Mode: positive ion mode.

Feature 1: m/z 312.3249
intense (over 50%) at m/z 312.325 [C20H42NO+ (precursor)].
faint (up to 15%) at m/z 55.054 [C4H7+], 57.069 [C4H9+], 60.044 [C2H6NO+], 69.069 [C5H9+], 71.048 [C4H7O+], 71.085 [C5H11+], 74.059 [C3H8NO+], 81.069 [C6H9+], 83.085 [C6H11+], 85.100 [C6H13+], 86.059, 88.075 [C4H10NO+], 95.085 [C7H11+], 97.100 [C7H13+], 100.075 [C5H10NO+], 102.090 [C5H12NO+], 116.106 [C6H14NO+ (C14H28 lost)], 130.122 [C7H16NO+ (C13H26 lost)], 144.137 [C8H18NO+ (C12H24 lost)], 158.153 [C9H20NO+ (C11H22 lost)], 299.060.
Annotation: Tentatively Icosanamide, CCCCCCCCCCCCCCCCCCCC(N)=O or a related isomer (C20H41NO, [M+H]+). Class: Fatty Acyls. Retention 890 s.
Ranked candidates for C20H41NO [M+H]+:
- Icosanamide, CCCCCCCCCCCCCCCCCCCC(N)=O: 35%
- something else: 65%

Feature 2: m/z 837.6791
intense (over 50%) at m/z 86.096 [C5H12N+], 146.981 [C2H5NaO4P+], 184.073.
moderate (15 to 50%) at m/z 89.059, 654.614 [C44H80NO2+ (C3H15NNaO4P lost)].
faint (up to 15%) at m/z 55.054 [C4H7+], 57.069 [C4H9+], 67.054 [C5H7+], 69.069, 71.072, 71.085 [C5H11+], 73.064 [C4H9O+], 81.069 [C6H9+], 83.085, 85.100 [C6H13+], 87.044, 95.085 [C7H11+], 124.999, 133.085, 177.112, 185.076, 778.603 [C44H86NNaO6P+ (C3H9N lost)].
Annotation: A weak lead: SM 42:1;O2, C47H95N2O6P, [M+Na]+. This ion alone may not settle the call. Retention 891 s.

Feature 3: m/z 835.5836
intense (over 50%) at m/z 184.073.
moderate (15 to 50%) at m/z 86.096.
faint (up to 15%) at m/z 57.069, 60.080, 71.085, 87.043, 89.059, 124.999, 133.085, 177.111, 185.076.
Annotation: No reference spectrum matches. No confident formula. Fragments with one fitting formula: 133.085 C6H13O3+, 89.059 C4H9O2+, 86.096 C5H12N+. Retention 892 s.

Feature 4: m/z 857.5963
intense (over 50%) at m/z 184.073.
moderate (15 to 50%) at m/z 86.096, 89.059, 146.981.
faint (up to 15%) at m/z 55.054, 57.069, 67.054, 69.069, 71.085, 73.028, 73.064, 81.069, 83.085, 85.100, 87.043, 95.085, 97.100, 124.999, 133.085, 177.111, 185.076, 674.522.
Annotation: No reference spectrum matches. No confident formula. Fragments with one fitting formula: 133.085 C6H13O3+, 95.085 C7H11+, 89.059 C4H9O2+, 87.043 C4H7O2+, 86.096 C5H12N+, 85.100 C6H13+, 83.085 C6H11+, 81.069 C6H9+, 73.028 C3H5O2+, 71.085 C5H11+, 69.069 C5H9+, 67.054 C5H7+, 57.069 C4H9+, 55.054 C4H7+. Commonly read as 89.059 (polyethylene glycol unit), though other structures fit. Retention 891 s.

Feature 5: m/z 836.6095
intense (over 50%) at m/z 86.096 [C5H12N+], 146.981 [C2H5NaO4P+], 184.073.
moderate (15 to 50%) at m/z 57.069 [C4H9+], 89.059, 185.076, 653.549.
faint (up to 15%) at m/z 67.054 [C5H7+], 69.069 [C5H9+], 71.072, 71.085 [C5H11+], 81.069 [C6H9+], 83.085 [C6H11+], 85.100 [C6H13+], 87.043 [C4H7O2+], 95.085 [C7H11+], 109.100 [C8H13+], 124.999, 133.085, 177.112, 186.077, 631.567.
Annotation: Best ion formula, uncertain: C46H88NNaO8P+. Class: Glycerophospholipids. This ion alone may not settle the call. Retention 891 s.

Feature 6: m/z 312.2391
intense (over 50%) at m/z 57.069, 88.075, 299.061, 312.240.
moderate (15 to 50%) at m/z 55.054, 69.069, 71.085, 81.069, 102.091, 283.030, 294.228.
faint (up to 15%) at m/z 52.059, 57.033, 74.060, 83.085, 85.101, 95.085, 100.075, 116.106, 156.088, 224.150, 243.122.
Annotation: Best ion formula, uncertain: C22H31O+. What was isolated is the M+1 isotope of that ion. Retention 888 s.

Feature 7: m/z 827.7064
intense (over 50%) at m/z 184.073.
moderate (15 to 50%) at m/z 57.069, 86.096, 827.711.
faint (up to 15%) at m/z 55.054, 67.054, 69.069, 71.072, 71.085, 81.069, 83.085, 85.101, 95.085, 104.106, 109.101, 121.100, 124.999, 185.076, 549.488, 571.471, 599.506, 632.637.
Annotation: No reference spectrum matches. No confident formula. Fragments with one fitting formula: 109.101 C8H13+, 104.106 C5H14NO+, 95.085 C7H11+, 86.096 C5H12N+, 85.101 C6H13+, 83.085 C6H11+, 81.069 C6H9+, 71.085 C5H11+, 69.069 C5H9+, 67.054 C5H7+, 57.069 C4H9+, 55.054 C4H7+. Retention 889 s.

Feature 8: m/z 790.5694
intense (over 50%) at m/z 57.070 [C4H9+], 71.085 [C5H11+], 86.096 [C5H12N+], 146.981 [C2H5NaO4P+], 184.073.
moderate (15 to 50%) at m/z 57.033 [C3H5O+], 85.101 [C6H13+], 607.504 [C41H67O3+ (C3H15NNaO4P lost)], 731.496.
faint (up to 15%) at m/z 56.049 [C3H6N+], 67.054 [C5H7+], 69.070 [C5H9+], 71.073, 79.054 [C6H7+], 81.069 [C6H9+], 93.069 [C7H9+], 95.085 [C7H11+], 99.116, 124.999, 185.076, 585.522, 790.570 [C44H82NNaO7P+ (precursor)].
Annotation: A weak lead: PC O-36:4, C44H82NO7P, [M+Na]+. Retention 888 s.

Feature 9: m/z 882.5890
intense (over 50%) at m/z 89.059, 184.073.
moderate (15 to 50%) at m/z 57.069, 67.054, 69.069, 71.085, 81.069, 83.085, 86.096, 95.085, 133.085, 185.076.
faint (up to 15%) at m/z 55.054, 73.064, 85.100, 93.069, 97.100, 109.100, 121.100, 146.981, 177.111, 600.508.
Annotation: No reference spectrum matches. No confident formula. Fragments with one fitting formula: 133.085 C6H13O3+, 121.100 C9H13+, 109.100 C8H13+, 97.100 C7H13+, 95.085 C7H11+, 93.069 C7H9+, 89.059 C4H9O2+, 86.096 C5H12N+, 85.100 C6H13+, 83.085 C6H11+, 81.069 C6H9+, 73.064 C4H9O+, 71.085 C5H11+, 69.069 C5H9+, 67.054 C5H7+, 57.069 C4H9+, 55.054 C4H7+. Commonly read as 133.085 (polyethylene glycol unit), 89.059 (polyethylene glycol unit), though other structures fit. Retention 890 s.

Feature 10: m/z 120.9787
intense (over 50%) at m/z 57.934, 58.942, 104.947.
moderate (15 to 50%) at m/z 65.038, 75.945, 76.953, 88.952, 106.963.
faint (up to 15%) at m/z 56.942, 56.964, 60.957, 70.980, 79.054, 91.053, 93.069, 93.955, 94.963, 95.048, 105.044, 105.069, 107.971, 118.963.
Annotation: Reads as inorganic or metal-containing ion. Retention 888 s.

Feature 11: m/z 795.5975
intense (over 50%) at m/z 184.073.
moderate (15 to 50%) at m/z 86.096 [C5H12N+], 185.076, 186.077.
faint (up to 15%) at m/z 57.069 [C4H9+], 60.080 [C3H10N+], 71.072, 71.085, 85.100, 87.099, 89.059, 104.106, 124.999, 146.981 [C2H5NaO4P+], 187.080, 612.569, 736.559.
Annotation: Best ion formula, uncertain: C43H85N2NaO7P+. This ion alone may not settle the call. Retention 892 s.

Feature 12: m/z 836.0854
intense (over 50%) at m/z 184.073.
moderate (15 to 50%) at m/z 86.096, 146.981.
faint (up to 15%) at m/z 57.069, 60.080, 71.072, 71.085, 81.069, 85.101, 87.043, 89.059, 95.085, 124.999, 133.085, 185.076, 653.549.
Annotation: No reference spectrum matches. No confident formula. Fragments with one fitting formula: 133.085 C6H13O3+, 89.059 C4H9O2+, 86.096 C5H12N+. Retention 892 s.

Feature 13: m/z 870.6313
intense (over 50%) at m/z 86.096 [C5H12N+], 146.981 [C2H5NaO4P+].
moderate (15 to 50%) at m/z 55.054 [C4H7+], 67.054 [C5H7+], 69.069 [C5H9+], 81.069 [C6H9+], 83.085 [C6H11+], 95.085 [C7H11+], 97.100 [C7H13+], 109.100 [C8H13+], 184.072, 264.268 [C18H34N+], 687.566, 811.558 [C47H81NaO7P+ (C3H9N lost)].
faint (up to 15%) at m/z 57.033 [C3H5O+], 57.069 [C4H9+], 71.072, 71.085 [C5H11+], 79.054 [C6H7+], 93.069 [C7H9+], 123.116 [C9H15+], 665.584.
Annotation: Likely the lipid PC O-42:6 (C50H90NO7P, [M+Na]+). This ion alone may not settle the call. Retention 891 s.

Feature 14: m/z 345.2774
intense (over 50%) at m/z 56.964, 67.054 [C5H7+], 81.069 [C6H9+], 95.085 [C7H11+], 119.085 [C9H11+], 133.100 [C10H13+], 345.278 [C23H37O2+ (precursor)].
moderate (15 to 50%) at m/z 55.054 [C4H7+], 69.069 [C5H9+], 79.054 [C6H7+], 91.054 [C7H7+], 93.069 [C7H9+], 105.069 [C8H9+], 107.085 [C8H11+], 109.100 [C8H13+], 121.100 [C9H13+], 135.116 [C10H15+], 145.100 [C11H13+], 147.116 [C11H15+ (C12H22O2 lost)], 161.132 [C12H17+ (C11H20O2 lost)], 173.131 [C13H17+ (C10H20O2 lost)], 175.147 [C13H19+ (C10H18O2 lost)].
Annotation: A weak lead: FA 22:4;O methyl ester, C23H38O3, [M+H-H2O]+. Retention 888 s.

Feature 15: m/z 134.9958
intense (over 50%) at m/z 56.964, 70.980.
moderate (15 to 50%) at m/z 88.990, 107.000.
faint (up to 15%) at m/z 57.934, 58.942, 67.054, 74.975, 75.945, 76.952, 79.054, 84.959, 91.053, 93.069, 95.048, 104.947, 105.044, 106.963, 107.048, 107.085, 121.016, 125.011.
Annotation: Likely calcium adduct ion: CaC2H7O4+. Retention 889 s.

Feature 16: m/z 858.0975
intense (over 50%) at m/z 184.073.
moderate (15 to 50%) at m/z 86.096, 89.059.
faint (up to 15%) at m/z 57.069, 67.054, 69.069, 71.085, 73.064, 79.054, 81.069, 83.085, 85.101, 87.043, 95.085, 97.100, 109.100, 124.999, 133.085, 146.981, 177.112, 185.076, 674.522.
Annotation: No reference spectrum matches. No confident formula. Fragments with one fitting formula: 133.085 C6H13O3+, 95.085 C7H11+, 89.059 C4H9O2+, 87.043 C4H7O2+, 86.096 C5H12N+, 85.101 C6H13+, 81.069 C6H9+, 71.085 C5H11+, 69.069 C5H9+, 67.054 C5H7+, 57.069 C4H9+. Commonly read as 89.059 (polyethylene glycol unit), though other structures fit. Retention 892 s.

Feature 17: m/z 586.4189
intense (over 50%) at m/z 57.069 [C4H9+], 71.085 [C5H11+].
moderate (15 to 50%) at m/z 57.033 [C3H5O+], 85.100 [C6H13+].
faint (up to 15%) at m/z 58.037, 58.073, 67.054, 69.069 [C5H9+], 72.088, 81.069, 86.096, 86.104, 93.069 [C7H9+], 95.085, 99.116 [C7H15+], 104.106 [C5H14NO+], 119.085, 121.100, 264.267 [C18H34N+], 420.320, 420.817, 527.343 [C27H53NaO6P+ (C3H9N lost)].
Annotation: A weak lead: LPC O-22:1, C30H62NO6P, [M+Na]+. This scan alone may not settle the call. Retention 892 s.

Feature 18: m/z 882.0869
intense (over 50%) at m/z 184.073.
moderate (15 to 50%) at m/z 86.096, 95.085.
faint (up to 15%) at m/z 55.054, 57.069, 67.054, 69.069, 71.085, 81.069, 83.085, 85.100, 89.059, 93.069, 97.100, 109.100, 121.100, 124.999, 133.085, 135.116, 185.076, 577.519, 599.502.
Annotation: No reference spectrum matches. No confident formula. Fragments with one fitting formula: 133.085 C6H13O3+, 121.100 C9H13+, 109.100 C8H13+, 97.100 C7H13+, 95.085 C7H11+, 89.059 C4H9O2+, 86.096 C5H12N+, 85.100 C6H13+, 83.085 C6H11+, 81.069 C6H9+, 71.085 C5H11+, 69.069 C5H9+, 67.054 C5H7+, 57.069 C4H9+, 55.054 C4H7+. Retention 890 s.

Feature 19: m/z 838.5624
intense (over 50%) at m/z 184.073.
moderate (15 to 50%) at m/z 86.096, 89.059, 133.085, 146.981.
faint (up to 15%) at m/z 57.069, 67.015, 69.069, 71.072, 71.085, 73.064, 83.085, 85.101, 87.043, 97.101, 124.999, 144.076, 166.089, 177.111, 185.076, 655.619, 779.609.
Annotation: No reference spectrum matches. No confident formula. Fragments with one fitting formula: 133.085 C6H13O3+, 89.059 C4H9O2+, 86.096 C5H12N+, 85.101 C6H13+, 73.064 C4H9O+, 71.085 C5H11+, 57.069 C4H9+. Commonly read as 133.085 (polyethylene glycol unit), 89.059 (polyethylene glycol unit), though other structures fit. Retention 892 s.

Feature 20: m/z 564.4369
intense (over 50%) at m/z 104.106 [C5H14NO+].
moderate (15 to 50%) at m/z 105.110, 184.073 [C5H15NO4P+].
faint (up to 15%) at m/z 60.080 [C3H10N+], 86.096 [C5H12N+], 87.099, 124.999 [C2H6O4P+], 185.076.
Annotation: C30H63NO6P+; most likely C30H62NO6P as [M+H]+. No structure assigned. Class: Glycerophospholipids. Retention 890 s.

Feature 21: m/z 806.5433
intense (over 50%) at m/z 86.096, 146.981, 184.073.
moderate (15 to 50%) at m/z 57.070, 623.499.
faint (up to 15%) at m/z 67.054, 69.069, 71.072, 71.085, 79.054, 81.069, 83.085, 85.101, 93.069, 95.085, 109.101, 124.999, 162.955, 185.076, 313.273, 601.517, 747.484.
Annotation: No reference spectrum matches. No confident formula. Fragments with one fitting formula: 109.101 C8H13+, 95.085 C7H11+, 93.069 C7H9+, 86.096 C5H12N+, 85.101 C6H13+, 81.069 C6H9+, 79.054 C6H7+, 71.085 C5H11+, 67.054 C5H7+, 57.070 C4H9+. Retention 892 s.

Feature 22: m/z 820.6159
intense (over 50%) at m/z 57.069 [C4H9+], 71.085 [C5H11+], 86.096 [C5H12N+], 146.981, 184.073 [C5H15NO4P+].
moderate (15 to 50%) at m/z 57.033 [C3H5O+], 85.100 [C6H13+], 761.545.
faint (up to 15%) at m/z 56.049 [C3H6N+], 60.080 [C3H10N+], 67.054 [C5H7+], 69.069 [C5H9+], 71.072, 81.069 [C6H9+], 83.085 [C6H11+], 95.085 [C7H11+], 104.106 [C5H14NO+], 124.999 [C2H6O4P+], 185.076, 186.077, 615.572, 637.553 [C46H71N+•].
Annotation: Likely the lipid PC O-40:6 (C48H86NO7P, [M+H]+). Retention 891 s.

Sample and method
Organism or sample type: Homo sapiens
Acquired on: Orbitrap Fusion Lumos
Sample: method: C18 HSS T3, positive mode; material: plasma (NIST RM 8231 suite); group: suite 1 material C; extract: cold ethanol protein precipitation
Study: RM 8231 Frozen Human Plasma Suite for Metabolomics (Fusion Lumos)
